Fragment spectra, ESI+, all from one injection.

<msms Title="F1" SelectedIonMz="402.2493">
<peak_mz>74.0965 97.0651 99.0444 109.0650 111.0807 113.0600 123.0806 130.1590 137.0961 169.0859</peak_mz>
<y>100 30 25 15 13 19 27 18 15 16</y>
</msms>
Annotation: Tentative composition C20H36NO7+. Estimated probability 0.80. Eluted at 5.4 min.
Annotated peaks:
- 97.0651 = C6H9O+
- 99.0444 = C5H7O2+
- 109.0650 = C7H9O+
- 111.0807 = C7H11O+
- 113.0600 = C6H9O2+
- 137.0961 = C9H13O+
- 169.0859 = C9H13O3+

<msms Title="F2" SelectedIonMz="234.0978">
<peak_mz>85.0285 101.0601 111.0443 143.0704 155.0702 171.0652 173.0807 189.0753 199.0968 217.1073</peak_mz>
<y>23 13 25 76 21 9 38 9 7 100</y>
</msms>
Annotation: The ion is C9H16NO6+. Estimated probability 0.98. Eluted at 1.6 min.
Annotated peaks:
- 85.0285 = C4H5O2+
- 101.0601 = C5H9O2+
- 111.0443 = C6H7O2+
- 143.0704 = C7H11O3+ (C2H5NO3 lost)
- 155.0702 = C8H11O3+ (CH5NO3 lost)
- 171.0652 = C8H11O4+ (CH5NO2 lost)
- 173.0807 = C8H13O4+ (CH3NO2 lost)
- 189.0753 = C8H13O5+ (CH3NO lost)

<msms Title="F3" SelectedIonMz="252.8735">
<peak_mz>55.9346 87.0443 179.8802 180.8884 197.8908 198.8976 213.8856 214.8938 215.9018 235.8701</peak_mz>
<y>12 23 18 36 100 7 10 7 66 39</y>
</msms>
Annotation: Likely inorganic or metal-containing ion. Estimated probability 0.65. Eluted at 12.7 min.

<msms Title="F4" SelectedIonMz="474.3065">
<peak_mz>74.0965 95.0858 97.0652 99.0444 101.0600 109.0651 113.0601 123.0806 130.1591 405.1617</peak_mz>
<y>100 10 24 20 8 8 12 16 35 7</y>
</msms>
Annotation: Tentative composition C24H44NO8+. Estimated probability 0.65. Eluted at 6.9 min.
Annotated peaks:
- 95.0858 = C7H11+
- 97.0652 = C6H9O+
- 99.0444 = C5H7O2+
- 101.0600 = C5H9O2+
- 109.0651 = C7H9O+
- 113.0601 = C6H9O2+

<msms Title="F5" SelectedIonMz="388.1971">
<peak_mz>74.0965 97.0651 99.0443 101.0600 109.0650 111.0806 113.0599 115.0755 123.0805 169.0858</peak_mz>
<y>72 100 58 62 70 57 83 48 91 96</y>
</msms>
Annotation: Tentative composition C18H30NO8+. Estimated probability 0.65. Eluted at 4.7 min.
Annotated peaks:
- 97.0651 = C6H9O+
- 99.0443 = C5H7O2+
- 101.0600 = C5H9O2+
- 109.0650 = C7H9O+
- 111.0806 = C7H11O+
- 113.0599 = C6H9O2+
- 115.0755 = C6H11O2+
- 169.0858 = C9H13O3+

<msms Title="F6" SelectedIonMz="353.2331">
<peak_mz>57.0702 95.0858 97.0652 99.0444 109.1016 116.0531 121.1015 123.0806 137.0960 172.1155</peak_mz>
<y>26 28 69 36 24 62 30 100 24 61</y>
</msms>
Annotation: Likely formula C20H32O5 ([M+H]+, ion C20H33O5+). Estimated probability 0.70. Eluted at 7.2 min.
Annotated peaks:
- 57.0702 = C4H9+
- 95.0858 = C7H11+
- 97.0652 = C6H9O+
- 99.0444 = C5H7O2+
- 109.1016 = C8H13+
- 121.1015 = C9H13+
- 137.0960 = C9H13O+

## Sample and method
Source given for the study: Cyanobacteria
Instrument: Q Exactive
Preparation in this study: DOM extracted on PPL solid-phase cartridges; LC-MS/MS on a Q Exactive.
Study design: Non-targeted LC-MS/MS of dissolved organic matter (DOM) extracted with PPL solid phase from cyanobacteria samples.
Material: dissolved organic matter PPL extract
Extract: PPL solid phase extraction
Project: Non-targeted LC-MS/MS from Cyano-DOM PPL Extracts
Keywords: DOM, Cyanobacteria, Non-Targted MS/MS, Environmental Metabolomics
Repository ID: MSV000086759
